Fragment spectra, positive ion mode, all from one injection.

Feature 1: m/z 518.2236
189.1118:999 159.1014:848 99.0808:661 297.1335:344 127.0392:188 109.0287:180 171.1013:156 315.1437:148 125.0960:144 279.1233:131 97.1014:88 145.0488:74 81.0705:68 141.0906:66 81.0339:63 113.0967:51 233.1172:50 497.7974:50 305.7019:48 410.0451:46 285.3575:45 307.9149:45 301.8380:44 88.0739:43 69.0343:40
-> Ion C23H36NO12+, likely [M+NH4]+ of C23H32O12; structure open. This scan alone may not settle the call. It comes off at 304 s.
Assigned peaks: 69.0343 C4H5O+; 81.0339 C5H5O+; 81.0705 C6H9+; 97.1014 C7H13+; 99.0808 C6H11O+; 109.0287 C6H5O2+; 113.0967 C7H13O+; 125.0960 C8H13O+; 127.0392 C6H7O3+; 141.0906 C8H13O2+; 145.0488 C6H9O4+; 159.1014 C8H15O3+; 171.1013 C9H15O3+; 189.1118 C9H17O4+; 233.1172 C14H17O3+; 279.1233 C15H19O5+; 297.1335 C15H21O6+; 315.1437 C15H23O7+

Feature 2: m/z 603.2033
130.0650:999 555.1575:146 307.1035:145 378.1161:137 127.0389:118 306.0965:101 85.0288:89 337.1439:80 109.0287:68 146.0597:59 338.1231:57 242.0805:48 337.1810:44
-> Ion C25H35N2O15+, likely [M+NH4]+ of C25H31NO15; structure open. It comes off at 307 s.
Assigned peaks: 85.0288 C4H5O2+; 109.0287 C6H5O2+; 127.0389 C6H7O3+; 130.0650 C9H8N+; 146.0597 C9H8NO+; 242.0805 C14H12NO3+; 306.0965 C15H16NO6+; 307.1035 C12H19O9+; 337.1810 C22H25O3+; 338.1231 C16H20NO7+; 378.1161 C18H20NO8+; 555.1575 C24H29NO14+•

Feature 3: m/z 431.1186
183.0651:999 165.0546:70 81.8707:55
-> Ion formula probably C18H23O12+. It comes off at 307 s.
Assigned peaks: 165.0546 C9H9O3+; 183.0651 C9H11O4+

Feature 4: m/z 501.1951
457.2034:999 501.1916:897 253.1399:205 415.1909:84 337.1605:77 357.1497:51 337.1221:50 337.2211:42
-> Ion formula probably C21H34NaO12+. It comes off at 312 s.
Assigned peaks: 253.1399 C12H22NaO4+; 337.1605 C16H26NaO6+; 357.1497 C15H26NaO8+; 457.2034 C20H34NaO10+ (CO2 lost); 501.1916 C21H34NaO12+ (precursor)

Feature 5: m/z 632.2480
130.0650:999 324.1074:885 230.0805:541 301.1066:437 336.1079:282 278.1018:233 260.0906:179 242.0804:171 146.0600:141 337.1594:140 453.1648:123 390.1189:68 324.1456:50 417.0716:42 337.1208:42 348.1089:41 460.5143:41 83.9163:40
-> Ion formula probably C35H38NO10+. This ion alone may not settle the call. It comes off at 313 s.
Assigned peaks: 130.0650 C9H8N+; 146.0600 C9H8NO+; 230.0805 C13H12NO3+; 242.0804 C14H12NO3+; 260.0906 C14H14NO4+; 278.1018 C14H16NO5+; 301.1066 C17H17O5+; 324.1074 C15H18NO7+; 336.1079 C16H18NO7+; 337.1208 C24H17O2+; 337.1594 C25H21O+; 348.1089 C17H18NO7+; 390.1189 C19H20NO8+

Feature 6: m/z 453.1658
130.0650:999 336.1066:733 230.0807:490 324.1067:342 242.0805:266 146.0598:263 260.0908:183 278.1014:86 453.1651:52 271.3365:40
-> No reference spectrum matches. Tentative formulas, best first: C24H25N2O7+ 0.57. The first would be C24H24N2O7 as [M+H]+. Under C24H25N2O7+: peaks explained: 336.1066 C16H18NO7+, 324.1067 C15H18NO7+, 278.1014 C14H16NO5+, 260.0908 C14H14NO4+, 242.0805 C14H12NO3+, 230.0807 C13H12NO3+, 146.0598 C9H8NO+, 130.0650 C9H8N+. It comes off at 314 s.

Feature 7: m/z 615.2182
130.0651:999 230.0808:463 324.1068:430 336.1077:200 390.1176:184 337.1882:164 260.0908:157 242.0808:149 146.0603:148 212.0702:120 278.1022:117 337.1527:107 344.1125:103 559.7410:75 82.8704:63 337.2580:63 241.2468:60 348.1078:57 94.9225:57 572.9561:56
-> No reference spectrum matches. Tentative formulas, best first: C30H35N2O12+ 0.10. Small ions: 130.0651 C9H8N+. It comes off at 314 s.

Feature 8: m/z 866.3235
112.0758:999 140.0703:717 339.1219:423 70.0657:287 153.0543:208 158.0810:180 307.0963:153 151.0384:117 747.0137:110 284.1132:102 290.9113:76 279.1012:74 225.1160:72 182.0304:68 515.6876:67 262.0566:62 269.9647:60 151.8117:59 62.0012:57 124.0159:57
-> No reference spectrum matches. Formula: undetermined. Small ions: 158.0810 C7H12NO3+, 112.0758 C6H10NO+, 70.0657 C4H8N+. It comes off at 315 s.

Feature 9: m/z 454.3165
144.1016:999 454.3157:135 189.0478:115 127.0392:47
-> Ion formula probably C25H44NO6+. It comes off at 317 s.
Assigned peaks: 127.0392 C6H7O3+; 144.1016 C7H14NO2+; 454.3157 C25H44NO6+ (precursor)

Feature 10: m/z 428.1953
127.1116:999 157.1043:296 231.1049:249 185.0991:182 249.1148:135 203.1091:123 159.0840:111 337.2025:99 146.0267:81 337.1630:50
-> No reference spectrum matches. Tentative formulas, best first: C17H34NO9S+ 0.24. Small ions: 127.1116 C8H15O+. It comes off at 319 s.

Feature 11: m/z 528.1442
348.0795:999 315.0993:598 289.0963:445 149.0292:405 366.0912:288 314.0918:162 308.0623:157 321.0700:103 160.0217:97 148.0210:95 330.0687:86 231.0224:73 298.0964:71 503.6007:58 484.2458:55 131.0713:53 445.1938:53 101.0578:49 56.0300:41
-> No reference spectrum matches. Formula: undetermined. Neutral losses: C6H10O5 to 366.0912, C6H12O6 to 348.0795. It comes off at 321 s.

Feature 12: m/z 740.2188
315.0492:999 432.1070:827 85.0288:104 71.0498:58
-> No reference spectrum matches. Tentative formulas, best first: C36H38NO16+ 0.57. The first would be C36H34O16 as [M+NH4]+. Under C36H38NO16+: fragment formulas: 432.1070 C24H18NO7+, 315.0492 C16H11O7+, 85.0288 C4H5O2+, 71.0498 C4H7O+. It comes off at 324 s.

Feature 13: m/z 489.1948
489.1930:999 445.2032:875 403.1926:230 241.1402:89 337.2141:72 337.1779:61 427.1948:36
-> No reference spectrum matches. Formula: undetermined. Neutral losses: CO2 to 445.2032, C3H2O3 to 403.1926. It comes off at 326 s.

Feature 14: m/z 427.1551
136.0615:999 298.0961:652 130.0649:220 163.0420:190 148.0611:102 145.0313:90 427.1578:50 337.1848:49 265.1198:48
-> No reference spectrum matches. Tentative formulas, best first: C20H23N6O3S+ 0.28. Small ions: 136.0615 C5H6N5+, 130.0649 C9H8N+. It comes off at 330 s.

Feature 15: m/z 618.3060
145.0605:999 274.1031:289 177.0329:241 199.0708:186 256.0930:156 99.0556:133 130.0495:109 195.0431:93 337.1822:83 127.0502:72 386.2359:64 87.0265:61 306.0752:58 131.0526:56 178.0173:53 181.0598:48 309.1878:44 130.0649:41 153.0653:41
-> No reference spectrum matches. Tentative formulas, best first: C28H48N3O10S+ 0.10. Small ions: 145.0605 C5H9N2O3+, 130.0495 C5H8NO3+, 127.0502 C5H7N2O2+, 99.0556 C4H7N2O+. It comes off at 331 s.

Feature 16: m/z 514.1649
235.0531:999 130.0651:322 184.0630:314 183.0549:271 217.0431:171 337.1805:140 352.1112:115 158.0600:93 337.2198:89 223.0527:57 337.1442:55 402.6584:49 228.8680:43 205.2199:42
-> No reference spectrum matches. Formula: undetermined. Neutral losses: C6H10O5 to 352.1112. Small ions: 130.0651 C9H8N+. It comes off at 331 s.

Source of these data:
Organism or sample type: Capparis spinosa
Instrument: Orbitrap Fusion
Run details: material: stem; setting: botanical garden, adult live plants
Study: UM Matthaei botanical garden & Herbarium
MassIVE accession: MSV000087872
